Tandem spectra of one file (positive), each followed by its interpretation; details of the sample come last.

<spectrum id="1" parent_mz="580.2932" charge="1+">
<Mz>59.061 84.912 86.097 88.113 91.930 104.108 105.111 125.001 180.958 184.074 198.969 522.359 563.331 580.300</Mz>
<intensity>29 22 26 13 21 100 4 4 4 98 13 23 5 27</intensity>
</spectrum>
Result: Small ions: 104.108 C5H14NO+, 88.113 C5H14N+, 86.097 C5H12N+, 59.061 C2H7N2+. No confident formula. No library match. RT 234 s.

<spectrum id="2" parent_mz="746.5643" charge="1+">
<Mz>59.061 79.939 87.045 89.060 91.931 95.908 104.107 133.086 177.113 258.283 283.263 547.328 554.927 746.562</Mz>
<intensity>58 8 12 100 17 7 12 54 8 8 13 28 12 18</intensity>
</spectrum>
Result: Ion C37H80NO13+, likely [M+NH4]+ of C37H76O13; structure open. Estimated probability 0.71. RT 234 s.
Peaks:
- 87.045 = C4H7O2+
- 89.060 = C4H9O2+
- 133.086 = C6H13O3+
- 177.113 = C8H17O4+
- 283.263 = C18H35O2+
- 746.562 = C37H80NO13+ (precursor)
Candidates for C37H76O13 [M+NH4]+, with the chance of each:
- CCCCCCCCCCCCCOCCOCCOCCOCCOCCOCCOCCOCCOCCOCCOCCOCCO (29%)
- CC(C)CCCCCCCCCCOCCOCCOCCOCCOCCOCCOCCOCCOCCOCCOCCOCCO (4%)
- none of these (67%)

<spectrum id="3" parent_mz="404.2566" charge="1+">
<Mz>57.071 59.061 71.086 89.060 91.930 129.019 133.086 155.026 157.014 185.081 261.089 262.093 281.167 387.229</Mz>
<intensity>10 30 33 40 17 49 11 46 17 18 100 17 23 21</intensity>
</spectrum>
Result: Ion C21H39ClNO4+, likely [M+NH4]+ of C21H35ClO4; structure open. This scan alone may not settle the call. Estimated probability 0.89. RT 235 s.
Peaks:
- 57.071 = C4H9+
- 71.086 = C5H11+
- 129.019 = C5H5O4+
- 155.026 = C8H8ClO+
- 185.081 = C9H13O4+
- 261.089 = C12H18ClO4+
- 387.229 = C21H36ClO4+
Candidates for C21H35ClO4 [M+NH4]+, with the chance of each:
- 2-[2-[2-(2-chloro-4-nonylphenoxy)ethoxy]ethoxy]ethanol, CCCCCCCCCc1ccc(OCCOCCOCCO)c(Cl)c1 (7%)
- CCCCCCC(C)(C)c1ccc(OCCOCCOCCO)c(Cl)c1 (in silico) (7%)
- none of these (86%)

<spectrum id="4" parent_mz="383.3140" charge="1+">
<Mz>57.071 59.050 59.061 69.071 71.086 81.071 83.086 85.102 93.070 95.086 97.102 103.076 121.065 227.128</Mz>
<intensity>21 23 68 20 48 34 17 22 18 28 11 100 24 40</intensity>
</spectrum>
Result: Small ions: 97.102 C7H13+, 95.086 C7H11+, 93.070 C7H9+, 85.102 C6H13+, 83.086 C6H11+, 81.071 C6H9+, 71.086 C5H11+, 69.071 C5H9+, 59.061 C2H7N2+, 59.050 C3H7O+, 57.071 C4H9+. No confident formula. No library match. RT 235 s.

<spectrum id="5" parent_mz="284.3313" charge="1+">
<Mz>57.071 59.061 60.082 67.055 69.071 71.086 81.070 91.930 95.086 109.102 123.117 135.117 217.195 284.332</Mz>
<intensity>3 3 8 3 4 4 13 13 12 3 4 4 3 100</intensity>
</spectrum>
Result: [M]+ of C19H42N; probably cetrimonium, CCCCCCCCCCCCCCCC[N+](C)(C)C or a near isomer. RT 235 s.

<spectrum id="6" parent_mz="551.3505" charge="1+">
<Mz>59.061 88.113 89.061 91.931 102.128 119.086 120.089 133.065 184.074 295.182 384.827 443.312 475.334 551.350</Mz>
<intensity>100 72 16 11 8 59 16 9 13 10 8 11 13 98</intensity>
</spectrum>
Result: Small ions: 102.128 C6H16N+, 89.061 C4H9O2+, 88.113 C5H14N+, 59.061 C2H7N2+. No confident formula. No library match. RT 236 s.

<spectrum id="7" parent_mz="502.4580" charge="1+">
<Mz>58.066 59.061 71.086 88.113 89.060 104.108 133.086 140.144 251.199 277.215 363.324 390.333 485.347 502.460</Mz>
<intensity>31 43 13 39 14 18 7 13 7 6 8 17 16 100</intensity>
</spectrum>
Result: Small ions: 140.144 C9H18N+, 104.108 C5H14NO+, 89.060 C4H9O2+, 88.113 C5H14N+, 71.086 C5H11+, 59.061 C2H7N2+, 58.066 C3H8N+. No confident formula. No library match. RT 236 s.

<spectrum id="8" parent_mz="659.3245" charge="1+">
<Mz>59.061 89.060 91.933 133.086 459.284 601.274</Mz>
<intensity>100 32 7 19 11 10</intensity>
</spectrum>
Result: Small ions: 89.060 C4H9O2+, 59.061 C2H7N2+. No confident formula. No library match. RT 237 s.

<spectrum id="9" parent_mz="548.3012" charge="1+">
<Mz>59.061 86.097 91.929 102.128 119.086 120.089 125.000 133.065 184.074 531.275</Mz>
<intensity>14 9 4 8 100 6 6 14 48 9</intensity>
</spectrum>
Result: Small ions: 119.086 C9H11+, 102.128 C6H16N+, 86.097 C5H12N+, 59.061 C2H7N2+. Tentative formulas, best first: C25H46N3O8S+ 0.19. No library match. RT 238 s.

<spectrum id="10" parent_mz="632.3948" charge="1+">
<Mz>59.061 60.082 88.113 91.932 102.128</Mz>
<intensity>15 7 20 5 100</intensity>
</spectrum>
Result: Small ions: 102.128 C6H16N+, 88.113 C5H14N+, 60.082 C3H10N+, 59.061 C2H7N2+. No confident formula. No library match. RT 238 s.

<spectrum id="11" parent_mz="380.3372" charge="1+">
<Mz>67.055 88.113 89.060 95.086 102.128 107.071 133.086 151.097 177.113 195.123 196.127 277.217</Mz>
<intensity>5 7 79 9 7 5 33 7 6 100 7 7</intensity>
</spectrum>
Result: [M+NH4]+ of C20H42O5; a weak lead is 3,6,9,12-Tetraoxatetracosan-1-ol, CCCCCCCCCCCCOCCOCCOCCOCCO or something close to it. Class: Organooxygen compounds. Estimated probability 0.68. RT 239 s.
Peaks:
- 67.055 = C5H7+
- 95.086 = C7H11+
- 107.071 = C4H11O3+
- 151.097 = C6H15O4+
- 195.123 = C8H19O5+
Candidates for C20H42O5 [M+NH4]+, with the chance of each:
- 3,6,9,12-Tetraoxatetracosan-1-ol, CCCCCCCCCCCCOCCOCCOCCOCCO (68%)
- 2-[2-[2-(2-dodecan-2-yloxyethoxy)ethoxy]ethoxy]ethanol, CCCCCCCCCCC(C)OCCOCCOCCOCCO (9%)
- 2-[2-[2-(2-dodecan-3-yloxyethoxy)ethoxy]ethoxy]ethanol, CCCCCCCCCC(CC)OCCOCCOCCOCCO (6%)
- none of these (17%)

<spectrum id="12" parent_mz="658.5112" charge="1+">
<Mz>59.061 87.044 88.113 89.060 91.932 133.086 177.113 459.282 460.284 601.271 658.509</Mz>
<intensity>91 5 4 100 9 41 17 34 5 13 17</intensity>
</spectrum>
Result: Ion C33H72NO11+, likely [M+NH4]+ of C33H68O11; structure open. Class: Organooxygen compounds. Estimated probability 0.71. RT 239 s.
Peaks:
- 87.044 = C4H7O2+
- 89.060 = C4H9O2+
- 133.086 = C6H13O3+
- 177.113 = C8H17O4+
- 459.282 = C20H43O11+
- 658.509 = C33H72NO11+ (precursor)
Candidates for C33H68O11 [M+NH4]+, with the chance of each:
- C13-Alcohol-10-ethoxylate, CCCCCCCCCCCCCOCCOCCOCCOCCOCCOCCOCCOCCOCCOCCO (23%)
- CCCCCCCCCCCC(C)OCCOCCOCCOCCOCCOCCOCCOCCOCCOCCO (16%)
- none of these (61%)

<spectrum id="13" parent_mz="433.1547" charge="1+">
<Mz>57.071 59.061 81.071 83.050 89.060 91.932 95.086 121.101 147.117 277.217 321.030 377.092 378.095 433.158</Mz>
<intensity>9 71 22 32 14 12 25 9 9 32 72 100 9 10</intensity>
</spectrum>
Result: Neutral losses: C4H8 to 377.092. Small ions: 95.086 C7H11+, 89.060 C4H9O2+, 81.071 C6H9+, 59.061 C2H7N2+, 57.071 C4H9+. No confident formula. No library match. RT 240 s.

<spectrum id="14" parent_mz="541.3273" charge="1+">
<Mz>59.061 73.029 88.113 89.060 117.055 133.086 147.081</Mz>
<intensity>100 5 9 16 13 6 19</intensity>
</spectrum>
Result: Composition C27H51NaO7P+; not identified further. This ion alone may not settle the call. Much of the strong signal is not assigned to this ion. RT 240 s.

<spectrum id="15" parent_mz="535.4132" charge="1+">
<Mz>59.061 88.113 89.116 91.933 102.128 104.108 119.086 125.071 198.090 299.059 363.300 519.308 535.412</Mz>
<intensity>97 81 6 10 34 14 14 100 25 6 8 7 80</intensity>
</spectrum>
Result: Ion formula probably C31H60KO4+. This ion alone may not settle the call. RT 240 s.

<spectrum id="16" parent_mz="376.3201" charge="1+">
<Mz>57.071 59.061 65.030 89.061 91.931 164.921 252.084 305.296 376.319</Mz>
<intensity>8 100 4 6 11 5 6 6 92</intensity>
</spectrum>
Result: Small ions: 89.061 C4H9O2+, 59.061 C2H7N2+, 57.071 C4H9+. No confident formula. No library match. RT 243 s.

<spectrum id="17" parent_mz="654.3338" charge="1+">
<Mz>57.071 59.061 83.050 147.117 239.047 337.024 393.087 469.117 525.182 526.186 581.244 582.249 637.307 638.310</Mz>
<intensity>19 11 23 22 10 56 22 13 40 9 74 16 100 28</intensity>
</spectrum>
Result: Ion formula probably C33H54NO8P2+. Estimated probability 0.79. RT 244 s.
Peaks:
- 57.071 = C4H9+
- 83.050 = C5H7O+
- 147.117 = C11H15+
- 393.087 = C15H23O8P2+
- 469.117 = C21H27O8P2+
- 525.182 = C25H35O8P2+
- 581.244 = C29H43O8P2+
- 637.307 = C33H51O8P2+
Candidates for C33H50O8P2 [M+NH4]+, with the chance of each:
- CC(C)(C)c1ccc(OP2(=O)OCC3(CO2)COP(=O)(Oc2ccc(C(C)(C)C)cc2C(C)(C)C)OC3)c(C(C)(C)C)c1 (51%)
- none of these (49%)

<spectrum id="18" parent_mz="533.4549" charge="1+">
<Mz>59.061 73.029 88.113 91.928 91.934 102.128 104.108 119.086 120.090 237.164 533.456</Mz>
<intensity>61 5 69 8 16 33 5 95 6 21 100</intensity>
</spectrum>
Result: Composition C32H62NaO4+; not identified further. This ion alone may not settle the call. RT 244 s.

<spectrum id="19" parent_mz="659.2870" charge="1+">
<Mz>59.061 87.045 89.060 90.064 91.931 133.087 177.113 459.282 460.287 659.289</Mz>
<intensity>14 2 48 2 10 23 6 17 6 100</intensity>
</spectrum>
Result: Tentatively CC(C)(C)c1ccc(OP2(=O)OCC3(CO2)COP(=O)(Oc2ccc(C(C)(C)C)cc2C(C)(C)C)OC3)c(C(C)(C)C)c1 (C33H50O8P2, [M+Na]+). This ion alone may not settle the call. Estimated probability 0.59. RT 245 s.
Peaks:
- 87.045 = C4H7O2+
- 659.289 = C33H50NaO8P2+ (precursor)

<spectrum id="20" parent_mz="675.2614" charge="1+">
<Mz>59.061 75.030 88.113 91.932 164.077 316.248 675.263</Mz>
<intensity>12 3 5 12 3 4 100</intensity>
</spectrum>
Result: Ion formula probably C33H50KO8P2+. This ion alone may not settle the call. RT 246 s.

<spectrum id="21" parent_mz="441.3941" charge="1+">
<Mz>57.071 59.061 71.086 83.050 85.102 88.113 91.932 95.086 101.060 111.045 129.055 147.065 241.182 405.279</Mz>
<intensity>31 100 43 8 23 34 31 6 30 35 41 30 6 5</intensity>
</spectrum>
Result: Ion C27H53O4+, likely [M+H]+ of C27H52O4; structure open. Class: Fatty Acyls. Estimated probability 0.89. RT 246 s.
Peaks:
- 57.071 = C4H9+
- 71.086 = C5H11+
- 83.050 = C5H7O+
- 85.102 = C6H13+
- 95.086 = C7H11+
- 101.060 = C5H9O2+
- 111.045 = C6H7O2+
- 129.055 = C6H9O3+
- 147.065 = C6H11O4+
- 241.182 = C14H25O3+
Candidates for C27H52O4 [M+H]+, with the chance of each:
- CCCCCCCCCCCCCOC(=O)CCCCC(=O)OCCCCCCCC (in silico) (14%)
- none of these (86%)

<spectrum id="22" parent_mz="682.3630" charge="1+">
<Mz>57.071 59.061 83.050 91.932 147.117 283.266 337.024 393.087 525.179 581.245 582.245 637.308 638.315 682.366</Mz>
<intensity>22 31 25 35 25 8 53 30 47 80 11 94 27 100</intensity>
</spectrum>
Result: Neutral losses: C2H7N to 637.308. Small ions: 59.061 C2H7N2+, 57.071 C4H9+. No confident formula. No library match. RT 246 s.

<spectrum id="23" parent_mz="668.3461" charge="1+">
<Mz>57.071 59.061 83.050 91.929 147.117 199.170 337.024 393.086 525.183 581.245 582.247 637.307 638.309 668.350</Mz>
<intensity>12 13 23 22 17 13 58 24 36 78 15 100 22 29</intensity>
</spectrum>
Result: Neutral losses: CH5N to 637.307. Small ions: 147.117 C11H15+, 59.061 C2H7N2+, 57.071 C4H9+. No confident formula. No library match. RT 247 s.

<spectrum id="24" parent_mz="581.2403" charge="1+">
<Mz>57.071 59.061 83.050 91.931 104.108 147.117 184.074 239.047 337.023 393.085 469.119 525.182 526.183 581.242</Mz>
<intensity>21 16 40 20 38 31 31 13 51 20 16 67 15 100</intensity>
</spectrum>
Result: Neutral losses: C4H8 to 525.182. Small ions: 104.108 C5H14NO+, 59.061 C2H7N2+, 57.071 C4H9+. No confident formula. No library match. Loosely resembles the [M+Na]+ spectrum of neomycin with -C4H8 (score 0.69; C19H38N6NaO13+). RT 248 s.

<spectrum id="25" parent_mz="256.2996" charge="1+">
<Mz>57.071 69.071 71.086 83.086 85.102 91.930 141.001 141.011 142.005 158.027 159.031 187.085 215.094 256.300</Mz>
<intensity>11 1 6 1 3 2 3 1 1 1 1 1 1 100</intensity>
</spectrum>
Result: Composition C17H38N+; not identified further. This scan alone may not settle the call. Estimated probability 0.96. RT 250 s.
Peaks:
- 57.071 = C4H9+
- 69.071 = C5H9+
- 71.086 = C5H11+
- 83.086 = C6H11+
- 85.102 = C6H13+
- 256.300 = C17H38N+ (precursor)

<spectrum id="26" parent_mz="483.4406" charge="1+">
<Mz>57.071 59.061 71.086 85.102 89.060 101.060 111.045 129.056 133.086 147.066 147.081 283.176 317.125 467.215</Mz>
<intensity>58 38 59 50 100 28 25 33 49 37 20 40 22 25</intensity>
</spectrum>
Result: Ion C30H59O4+, likely [M+H]+ of C30H58O4; structure open. Class: Fatty Acyls. Estimated probability 0.75. RT 252 s.
Peaks:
- 57.071 = C4H9+
- 71.086 = C5H11+
- 85.102 = C6H13+
- 101.060 = C5H9O2+
- 111.045 = C6H7O2+
- 129.056 = C6H9O3+
- 147.066 = C6H11O4+
- 147.081 = C10H11O+
Candidates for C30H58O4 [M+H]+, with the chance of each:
- bis(10-methylundecyl) hexanedioate, CC(C)CCCCCCCCCOC(=O)CCCCC(=O)OCCCCCCCCCC(C)C (7%)
- didodecyl hexanedioate, CCCCCCCCCCCCOC(=O)CCCCC(=O)OCCCCCCCCCCCC (4%)
- none of these (89%)

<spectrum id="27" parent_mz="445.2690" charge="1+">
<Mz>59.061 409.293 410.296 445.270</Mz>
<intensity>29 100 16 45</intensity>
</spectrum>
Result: Neutral losses: HCl to 409.293. Small ions: 59.061 C2H7N2+. No confident formula. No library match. RT 252 s.

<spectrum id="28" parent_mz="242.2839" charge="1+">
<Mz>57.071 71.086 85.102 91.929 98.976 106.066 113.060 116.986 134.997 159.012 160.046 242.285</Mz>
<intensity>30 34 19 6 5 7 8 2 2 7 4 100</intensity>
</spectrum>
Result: Composition C16H36N+; not identified further. This scan alone may not settle the call. Estimated probability 0.98. RT 252 s.
Peaks:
- 57.071 = C4H9+
- 71.086 = C5H11+
- 85.102 = C6H13+
- 242.285 = C16H36N+ (precursor)

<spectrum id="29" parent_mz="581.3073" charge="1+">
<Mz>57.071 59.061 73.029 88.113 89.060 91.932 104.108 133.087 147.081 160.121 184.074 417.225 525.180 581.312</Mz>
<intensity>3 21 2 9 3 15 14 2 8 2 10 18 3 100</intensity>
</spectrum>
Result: Small ions: 104.108 C5H14NO+, 89.060 C4H9O2+, 88.113 C5H14N+, 73.029 C3H5O2+, 59.061 C2H7N2+, 57.071 C4H9+. No confident formula. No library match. RT 253 s.

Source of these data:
Species: Homo sapiens
MS platform: Q-Exactive
Preparation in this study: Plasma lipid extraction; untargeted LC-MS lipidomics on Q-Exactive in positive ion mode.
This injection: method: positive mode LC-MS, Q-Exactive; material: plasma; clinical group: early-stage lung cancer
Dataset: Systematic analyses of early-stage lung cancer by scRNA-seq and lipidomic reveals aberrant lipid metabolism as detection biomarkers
